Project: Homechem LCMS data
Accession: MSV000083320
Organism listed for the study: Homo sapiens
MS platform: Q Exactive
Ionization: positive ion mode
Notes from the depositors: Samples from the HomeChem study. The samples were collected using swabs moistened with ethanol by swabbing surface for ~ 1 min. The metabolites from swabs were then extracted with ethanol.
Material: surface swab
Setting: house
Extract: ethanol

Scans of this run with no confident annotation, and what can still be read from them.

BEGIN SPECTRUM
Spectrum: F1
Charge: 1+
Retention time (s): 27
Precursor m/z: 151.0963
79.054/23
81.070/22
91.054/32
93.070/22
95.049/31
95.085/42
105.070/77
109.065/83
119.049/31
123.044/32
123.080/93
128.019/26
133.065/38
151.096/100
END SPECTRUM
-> Best ion formula, uncertain: C6H15O4+.

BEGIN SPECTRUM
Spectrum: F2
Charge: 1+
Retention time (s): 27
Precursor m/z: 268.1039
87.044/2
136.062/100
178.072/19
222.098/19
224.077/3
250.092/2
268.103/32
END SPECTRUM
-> Tentatively Adenosine, Nc1ncnc2c1ncn2C1OC(CO)C(O)C1O (C10H13N5O4, [M+H]+).
Peak assignments: 268.103 precursor; 222.098 C9H12N5O2+ (loss of CH2O2); 178.072 C7H8N5O+ (loss of C3H6O3); 136.062 C5H6N5+
Candidates for C10H13N5O4 [M+H]+, with the chance of each: Adenosine, Nc1ncnc2c1ncn2C1OC(CO)C(O)C1O: 0.68; something else: 0.32

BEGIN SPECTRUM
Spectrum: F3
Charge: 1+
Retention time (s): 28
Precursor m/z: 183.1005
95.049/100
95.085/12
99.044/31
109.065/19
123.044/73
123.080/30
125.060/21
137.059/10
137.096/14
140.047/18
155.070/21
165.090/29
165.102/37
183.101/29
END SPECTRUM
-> C10H15O3+; most likely C10H14O3 as [M+H]+. No structure assigned.
Peak assignments: 183.101 precursor; 165.090 C10H13O2+ (loss of H2O); 155.070 C8H11O3+ (loss of C2H4); 140.047 C7H8O3+•; 137.096 C9H13O+ (loss of CH2O2); 137.059 C8H9O2+ (loss of C2H6O); 125.060 C7H9O2+ (loss of C3H6O); 123.080 C8H11O+ (loss of C2H4O2); 123.044 C7H7O2+ (loss of C3H8O); 109.065 C7H9O+ (loss of C3H6O2); 99.044 C5H7O2+ (loss of C5H8O); 95.085 C7H11+ (loss of C3H4O3); 95.049 C6H7O+ (loss of C4H8O2)

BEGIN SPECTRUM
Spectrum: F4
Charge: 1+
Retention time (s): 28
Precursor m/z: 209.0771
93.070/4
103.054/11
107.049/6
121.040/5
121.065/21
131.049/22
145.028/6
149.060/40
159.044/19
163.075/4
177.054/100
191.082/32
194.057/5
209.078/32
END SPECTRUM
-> No formula scored well. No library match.

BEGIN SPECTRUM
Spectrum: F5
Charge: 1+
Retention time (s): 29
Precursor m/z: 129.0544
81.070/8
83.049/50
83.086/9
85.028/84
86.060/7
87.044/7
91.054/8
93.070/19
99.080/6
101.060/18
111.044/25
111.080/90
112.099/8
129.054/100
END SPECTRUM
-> Composition C6H9O3+; not identified further.
Peak assignments: 129.054 precursor; 111.044 C6H7O2+ (loss of H2O); 101.060 C5H9O2+ (loss of CO); 87.044 C4H7O2+ (loss of C2H2O); 85.028 C4H5O2+ (loss of C2H4O); 83.049 C5H7O+ (loss of CH2O2)

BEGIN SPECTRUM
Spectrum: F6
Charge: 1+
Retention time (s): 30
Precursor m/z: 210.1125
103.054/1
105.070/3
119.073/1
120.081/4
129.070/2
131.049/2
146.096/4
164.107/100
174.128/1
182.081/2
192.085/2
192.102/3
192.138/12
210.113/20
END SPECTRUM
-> Tentatively 2-(2-hydroxyethylamino)-3-phenylpropanoic acid, O=C(O)C(Cc1ccccc1)NCCO (C11H15NO3, [M+H]+).
Peak assignments: 210.113 precursor; 164.107 C10H14NO+ (loss of CH2O2); 146.096 C10H12N+ (loss of CH2O2 + H2O)
Candidates for C11H15NO3 [M+H]+, with the chance of each: 2-(2-hydroxyethylamino)-3-phenylpropanoic acid, O=C(O)C(Cc1ccccc1)NCCO: 0.68; something else: 0.32

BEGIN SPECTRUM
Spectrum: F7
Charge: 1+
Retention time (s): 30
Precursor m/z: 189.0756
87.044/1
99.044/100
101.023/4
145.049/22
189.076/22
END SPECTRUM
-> Best ion formula, uncertain: C8H13O5+.
Peak assignments: 189.076 precursor; 145.049 C6H9O4+ (loss of C2H4O); 99.044 C5H7O2+ (loss of C3H6O3)
Candidates, with the chance of each: 1,4,7-trioxacycloundecane-8,11-dione, O=C1CCC(=O)OCCOCCO1 as [M+H]+: 0.30; bis(2-hydroxyethyl) butanedioate, O=C(CCC(=O)OCCO)OCCO as [M+H-H2O]+: 0.09; something else: 0.61

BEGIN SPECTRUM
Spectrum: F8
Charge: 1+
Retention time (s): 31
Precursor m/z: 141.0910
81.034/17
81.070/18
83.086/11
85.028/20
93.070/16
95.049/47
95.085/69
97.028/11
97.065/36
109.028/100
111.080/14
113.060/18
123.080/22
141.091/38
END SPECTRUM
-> Composition C8H13O2+; not identified further.
Peak assignments: 141.091 precursor; 123.080 C8H11O+ (loss of H2O); 113.060 C6H9O2+ (loss of C2H4); 111.080 C7H11O+ (loss of CH2O); 97.065 C6H9O+ (loss of C2H4O); 97.028 C5H5O2+ (loss of C3H8); 95.085 C7H11+ (loss of CH2O2); 95.049 C6H7O+ (loss of C2H6O); 93.070 C7H9+ (loss of CH4O2); 85.028 C4H5O2+ (loss of C4H8); 83.086 C6H11+ (loss of C2H2O2); 81.070 C6H9+ (loss of C2H4O2); 81.034 C5H5O+ (loss of C3H8O)
